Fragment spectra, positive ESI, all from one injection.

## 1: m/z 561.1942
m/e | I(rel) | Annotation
131.0486 | 35 | C9H7O+
161.0596 | 10 | C10H9O2+
163.0748 | 13 | C10H11O2+
185.0418 | 7 | C6H10NaO5+
185.0567 | 33 | C10H10NaO2+
201.0369 | 10 | C6H10NaO6+
202.0594 | 30 | C10H11NaO3+•
203.0520 | 38 | C6H12NaO6+
219.0626 | 12 | C10H12NaO4+
351.1148 | 13 | 
381.1263 | 13 | 
383.1463 | 6 | 
399.1419 | 23 | C22H23O7+
561.1940 | 100 | precursor
Annotation: Tentatively COc1cc(C(OC2OC(CO)C(O)C(O)C2O)C(CO)Oc2ccc(C=CCO)cc2OC)ccc1O or a related isomer (C26H34O12, [M+Na]+). Observed at 7.6 min.
Candidates for C26H34O12 [M+Na]+, with the chance of each: COc1ccc(C(OC2OC(CO)C(O)C(O)C2O)C(CO)Oc2ccc(C=CCO)cc2OC)cc1O: 9%; COc1cc(C(OC2OC(CO)C(O)C(O)C2O)C(CO)Oc2ccc(C=CCO)cc2OC)ccc1O: 8%; something else: 83%

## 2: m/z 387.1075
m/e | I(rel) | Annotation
111.0437 | 11 | C6H7O2+
125.0592 | 13 | C7H9O2+
131.0487 | 5 | C9H7O+
137.0595 | 17 | C8H9O2+
151.0388 | 100 | C8H7O3+
159.0437 | 13 | C10H7O2+
163.0755 | 3 | 
169.0492 | 10 | C8H9O4+
181.0496 | 5 | C9H9O4+
187.0388 | 9 | C11H7O3+
191.0704 | 10 | C11H11O3+
219.0656 | 13 | 
Annotation: Ion C20H19O8+, likely [M+H]+ of C20H18O8; structure open. Observed at 8.6 min.
Candidates for C20H18O8 [M+H]+, with the chance of each: COc1cc(C(=O)OCC#CCOC(=O)c2ccc(O)c(OC)c2)ccc1O: 21%; 3,4-bis(4-hydroxy-3-methoxybenzoyl)oxolan-2-one, COc1cc(C(=O)C2COC(=O)C2C(=O)c2ccc(O)c(OC)c2)ccc1O: 4%; something else: 75%

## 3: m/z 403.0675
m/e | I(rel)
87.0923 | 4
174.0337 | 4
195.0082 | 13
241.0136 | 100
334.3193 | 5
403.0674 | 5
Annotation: Precursor loses C6H10O5 to 241.0136. Candidate ion formulas, none certain: C14H20NaO10S+ (score 0.19, explains 79%). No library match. Observed at 5.2 min.

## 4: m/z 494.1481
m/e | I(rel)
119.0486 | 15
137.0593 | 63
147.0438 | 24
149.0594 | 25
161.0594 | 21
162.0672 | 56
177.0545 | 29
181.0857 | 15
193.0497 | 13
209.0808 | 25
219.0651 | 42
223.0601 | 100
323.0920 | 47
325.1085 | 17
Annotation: Reads as calcium adduct ion (CaC17H32N3O9S+). Observed at 8.4 min.

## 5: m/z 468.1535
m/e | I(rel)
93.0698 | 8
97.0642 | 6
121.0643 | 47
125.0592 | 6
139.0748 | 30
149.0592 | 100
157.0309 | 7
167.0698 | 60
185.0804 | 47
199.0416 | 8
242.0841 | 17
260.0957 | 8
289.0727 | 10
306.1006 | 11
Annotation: Precursor loses C6H10O5 to 306.1006. Low-mass fragments fit 167.0698 C9H11O3+, 139.0748 C8H11O2+, 125.0592 C7H9O2+, 121.0643 C8H9O+, 97.0642 C6H9O+, 93.0698 C7H9+. No formula scored well. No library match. Observed at 5.3 min.

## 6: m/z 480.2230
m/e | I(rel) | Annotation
119.0485 | 40 | C8H7O+
137.0593 | 63 | C8H9O2+
147.0435 | 29 | C9H7O2+
149.0593 | 93 | C9H9O2+
151.0750 | 62 | C9H11O2+
153.0905 | 25 | C9H13O2+
161.0594 | 26 | C10H9O2+
175.0746 | 17 | C11H11O2+
177.0540 | 75 | C10H9O3+
179.0700 | 19 | C10H11O3+
181.0855 | 70 | C10H13O3+
205.0852 | 23 | C12H13O3+
209.0803 | 100 | C11H13O4+
309.1117 | 41 | 
Annotation: Ion C24H34NO9+, likely [M+NH4]+ of C24H30O9; structure open. Observed at 7.7 min.

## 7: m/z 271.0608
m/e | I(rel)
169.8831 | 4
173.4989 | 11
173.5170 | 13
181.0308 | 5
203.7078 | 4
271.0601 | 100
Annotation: Ion formula probably C15H11O5+. A better scan would help confirm this. Observed at 7.3 min.

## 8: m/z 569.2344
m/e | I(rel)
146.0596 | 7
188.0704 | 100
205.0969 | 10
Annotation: Candidate ion formulas, none certain: C26H37N2O12+ (score 0.62, explains 72%). Assuming C26H37N2O12+: main product ions: 205.0969 C11H13N2O2+, 188.0704 C11H10NO2+, 146.0596 C9H8NO+. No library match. Observed at 5.6 min.

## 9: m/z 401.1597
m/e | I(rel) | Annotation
167.0699 | 7 | C9H11O3+
195.0086 | 5 | 
257.0100 | 5 | 
264.0769 | 3 | 
269.0807 | 100 | C16H13O4+
279.1013 | 6 | C18H15O3+
291.1035 | 3 | 
293.0819 | 3 | 
315.0864 | 23 | 
330.1098 | 10 | 
337.1085 | 4 | 
343.1190 | 4 | 
353.1009 | 6 | C20H17O6+ (loss of C2H8O)
368.1268 | 7 | 
Annotation: Ion C22H25O7+, likely [M+H]+ of C22H24O7; structure open. Observed at 8.3 min.

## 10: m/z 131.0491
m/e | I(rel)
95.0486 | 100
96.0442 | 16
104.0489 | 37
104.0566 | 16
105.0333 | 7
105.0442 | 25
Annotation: The ion is C9H7O+. This ion alone may not settle the call. Observed at 6.0 min.

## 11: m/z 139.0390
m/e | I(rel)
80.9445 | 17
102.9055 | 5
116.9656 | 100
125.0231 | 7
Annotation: Ion formula probably C7H7O3+. May be an in-source fragment. Much of the strong signal is not assigned to this ion. Observed at 4.0 min.

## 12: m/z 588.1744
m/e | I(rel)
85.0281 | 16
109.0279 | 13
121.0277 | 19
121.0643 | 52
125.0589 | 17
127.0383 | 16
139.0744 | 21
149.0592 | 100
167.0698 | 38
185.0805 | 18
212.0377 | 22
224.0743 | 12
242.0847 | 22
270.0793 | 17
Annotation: Low-mass fragments fit 167.0698 C9H11O3+, 127.0383 C6H7O3+, 125.0589 C7H9O2+, 121.0643 C8H9O+, 109.0279 C6H5O2+, 85.0281 C4H5O2+. No formula scored well. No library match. Observed at 8.1 min.

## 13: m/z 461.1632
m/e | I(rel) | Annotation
88.9389 | 4 | 
198.1786 | 5 | 
329.1201 | 15 | C13H22NaO8+
461.1630 | 100 | precursor
Annotation: Ion formula probably C18H30NaO12+. Observed at 4.2 min.

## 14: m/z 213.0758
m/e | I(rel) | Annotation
107.0484 | 18 | C7H7O+
160.0918 | 5 | 
167.0699 | 100 | C9H11O3+ (loss of CH2O2)
173.5058 | 14 | 
177.7523 | 5 | 
Annotation: Ion C10H13O5+, likely [M+H]+ of C10H12O5; structure open. Observed at 6.0 min.

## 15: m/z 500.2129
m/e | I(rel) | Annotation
94.0881 | 6 | 
122.8565 | 6 | 
137.0590 | 100 | C8H9O2+
273.1117 | 7 | C16H17O4+
282.2092 | 7 | 
340.8668 | 5 | 
Annotation: Ion formula probably C23H34NO11+. Observed at 4.7 min.

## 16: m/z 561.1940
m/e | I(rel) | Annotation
131.0486 | 11 | C9H7O+
161.0616 | 5 | 
185.0578 | 11 | 
203.0521 | 15 | C6H12NaO6+
219.0613 | 6 | C10H12NaO4+
271.0613 | 5 | 
311.1396 | 5 | 
351.1195 | 8 | C19H20NaO5+
399.1415 | 15 | C22H23O7+
515.8879 | 5 | 
561.1934 | 100 | precursor
Annotation: Ion C26H34NaO12+, likely [M+Na]+ of C26H34O12; structure open. Observed at 6.4 min.
Candidates for C26H34O12 [M+Na]+, with the chance of each: Diosbulbinoside F, COC(=O)C1CC(O)CC2C1=C(OC1OC(CO)C(O)C(O)C1O)CC1C(=O)OC(c3ccoc3)CC12C: 20%; borapetoside A, CC12CC(c3ccoc3)OC(=O)C1CC1OC(=O)C3(O)C(OC4OC(CO)C(O)C(O)C4O)CCC2C13C: 4%; something else: 76%

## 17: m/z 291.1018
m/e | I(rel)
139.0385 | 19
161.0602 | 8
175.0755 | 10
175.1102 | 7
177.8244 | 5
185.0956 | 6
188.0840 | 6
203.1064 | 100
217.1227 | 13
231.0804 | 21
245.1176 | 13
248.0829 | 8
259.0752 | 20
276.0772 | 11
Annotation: Ion formula probably C19H15O3+. Observed at 8.4 min.

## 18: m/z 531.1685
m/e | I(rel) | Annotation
185.0417 | 14 | C6H10NaO5+
207.0626 | 100 | C9H12NaO4+
369.1163 | 63 | C17H21O9+
Annotation: Ion formula probably C21H32NaO14+. Observed at 6.6 min.

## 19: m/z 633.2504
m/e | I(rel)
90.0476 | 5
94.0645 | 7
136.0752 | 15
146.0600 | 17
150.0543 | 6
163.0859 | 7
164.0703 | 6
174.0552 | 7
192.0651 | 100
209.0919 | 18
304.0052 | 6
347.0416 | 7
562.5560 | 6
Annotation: Low-mass fragments fit 136.0752 C8H10NO+, 94.0645 C6H8N+. No formula scored well. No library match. Observed at 3.8 min.

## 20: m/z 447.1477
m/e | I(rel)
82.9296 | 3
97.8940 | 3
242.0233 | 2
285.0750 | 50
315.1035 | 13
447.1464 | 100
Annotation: Precursor loses C5H8O4 to 315.1035. Candidate ion formulas, none certain: C23H27O7S+ (score 0.11, explains 79%). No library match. Observed at 4.9 min.

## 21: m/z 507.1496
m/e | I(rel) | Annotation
137.0595 | 11 | C8H9O2+
161.0602 | 6 | 
237.7527 | 5 | 
345.0966 | 100 | C18H17O7+
372.4569 | 5 | 
488.5447 | 5 | 
Annotation: Ion formula probably C24H27O12+. Observed at 8.7 min.

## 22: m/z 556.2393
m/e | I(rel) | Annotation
119.0487 | 29 | C8H7O+
131.0487 | 69 | C9H7O+
137.0593 | 100 | C8H9O2+
151.0750 | 48 | C9H11O2+
161.0594 | 78 | C10H9O2+
163.0752 | 28 | C10H11O2+
175.0752 | 37 | C11H11O2+
179.0699 | 44 | C10H11O3+
187.0750 | 42 | C12H11O2+
205.0855 | 33 | C12H13O3+
279.1014 | 27 | C18H15O3+
291.1010 | 20 | C19H15O3+
309.1122 | 36 | 
311.1275 | 28 | 
Annotation: Tentatively COc1cc(C(OC2OC(CO)C(O)C(O)C2O)C(CO)Oc2ccc(C=CCO)cc2OC)ccc1O or a related isomer (C26H34O12, [M+NH4]+). Observed at 7.8 min.
Candidates for C26H34O12 [M+NH4]+, with the chance of each: Citrusin A, COc1cc(C=CCO)ccc1OC(CO)C(O)c1ccc(OC2OC(CO)C(O)C(O)C2O)c(OC)c1: 30%; COc1ccc(C(OC2OC(CO)C(O)C(O)C2O)C(CO)Oc2ccc(C=CCO)cc2OC)cc1O: 13%; COc1cc(C(OC2OC(CO)C(O)C(O)C2O)C(CO)Oc2ccc(C=CCO)cc2OC)ccc1O: 11%; COc1cc(C(O)C(CO)Oc2ccc(C=CCOC3OC(CO)C(O)C(O)C3O)cc2OC)ccc1O: 7%; COc1cc(C(O)C(COC2OC(CO)C(O)C(O)C2O)Oc2ccc(C=CCO)cc2OC)ccc1O: 7%; something else: 32%

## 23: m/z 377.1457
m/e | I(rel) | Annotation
84.8805 | 6 | 
172.0872 | 9 | C10H10N3+
243.0873 | 100 | C12H11N4O2+
330.1564 | 5 | 
377.1449 | 11 | precursor
Annotation: [M+H]+ of C17H20N4O6; best candidate, uncertain: Riboflavin, Cc1cc2nc3c(=O)[nH]c(=O)nc-3n(CC(O)C(O)C(O)CO)c2cc1C. Class: Pteridines and derivatives. Observed at 7.7 min.
Candidates for C17H20N4O6 [M+H]+, with the chance of each: Riboflavin, Cc1cc2nc3c(=O)[nH]c(=O)nc-3n(CC(O)C(O)C(O)CO)c2cc1C: 60%; Cc1ccc2nc3c(=O)[nH]c(=O)nc-3n(CC(O)C(O)C(O)CO)c2c1C: 10%; Cc1ccc2c(nc3c(=O)[nH]c(=O)nc-3n2CC(O)C(O)C(O)CO)c1C: 10%; something else: 20%

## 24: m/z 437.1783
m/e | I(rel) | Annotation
98.0993 | 6 | 
139.0386 | 11 | C7H7O3+
173.1322 | 36 | C13H17+
191.1430 | 8 | C13H19O+
203.0522 | 100 | C6H12NaO6+
208.8288 | 5 | 
273.8947 | 5 | 
Annotation: Ion C20H30NaO9+, likely [M+Na]+ of C20H30O9; structure open. Observed at 8.3 min.

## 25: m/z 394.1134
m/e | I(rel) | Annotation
91.6473 | 3 | 
108.4048 | 3 | 
133.3308 | 4 | 
146.0596 | 100 | C9H8NO+
173.5005 | 19 | 
173.5191 | 13 | 
181.8608 | 3 | 
202.4322 | 3 | 
203.1179 | 4 | 
Annotation: Ion formula probably C18H20NO9+. Observed at 8.3 min.

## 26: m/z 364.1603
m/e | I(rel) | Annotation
81.0694 | 6 | C6H9+
85.0279 | 20 | C4H5O2+
91.0540 | 4 | 
93.0694 | 20 | C7H9+
97.0280 | 6 | C5H5O2+
97.0642 | 6 | C6H9O+
121.0643 | 66 | C8H9O+
125.0592 | 54 | C7H9O2+
127.0385 | 5 | C6H7O3+
139.0749 | 5 | C8H11O2+
145.0499 | 4 | C6H9O4+
149.0593 | 100 | C9H9O2+
167.0693 | 4 | C9H11O3+
264.2326 | 6 | 
Annotation: Tentatively aucubin, OCC1=CC(O)C2C=COC(OC3OC(CO)C(O)C(O)C3O)C12 or a related isomer (C15H22O9, [M+NH4]+). Class: Prenol lipids. Observed at 8.3 min.
Candidates for C15H22O9 [M+NH4]+, with the chance of each: aucubin, OCC1=CC(O)C2C=COC(OC3OC(CO)C(O)C(O)C3O)C12: 68%; CC12OC1CC1(O)C=COC(OC3OC(CO)C(O)C(O)C3O)C12: 4%; OCC1=CC(O)C2C=COC(OC3C(O)OC(CO)C(O)C3O)C12: 3%; something else: 25%

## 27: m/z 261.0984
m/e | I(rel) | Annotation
88.1215 | 5 | 
107.9964 | 5 | 
160.0863 | 100 | C9H10N3+
216.0762 | 67 | C11H10N3O2+ (loss of CH3NO)
Annotation: Ion C12H13N4O3+, likely [M+H]+ of C12H12N4O3; structure open. Observed at 3.9 min.

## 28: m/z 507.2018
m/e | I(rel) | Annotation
103.0538 | 5 | C8H7+
117.9580 | 5 | 
131.0485 | 39 | C9H7O+
137.0590 | 100 | C8H9O2+
161.0593 | 12 | C10H9O2+
163.0754 | 10 | C10H11O2+
177.0901 | 6 | C11H13O2+
191.0715 | 8 | 
199.0734 | 6 | 
215.0694 | 5 | C13H11O3+
265.0860 | 5 | 
277.0863 | 7 | 
297.1098 | 6 | 
327.1202 | 7 | 
Annotation: Ion C29H31O8+, likely [M+H]+ of C29H30O8; structure open. Observed at 8.6 min.

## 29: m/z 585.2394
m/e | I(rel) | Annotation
85.0279 | 14 | C4H5O2+
113.0589 | 12 | C6H9O2+
127.0389 | 8 | C6H7O3+
131.0698 | 100 | C6H11O3+
145.0488 | 11 | C6H9O4+
246.1178 | 5 | 
468.2110 | 6 | 
Annotation: Ion formula probably C24H41O16+. Observed at 3.8 min.

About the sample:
Species: Sorghum bicolor
Acquired on: Orbitrap Fusion
Sample: strain: accession PI29; method: HSS T3 reversed-phase LC, positive ESI, Orbitrap Fusion; material: root
Project: Sorghum Root Metabolomics
Tags: Sorghum, root, plant
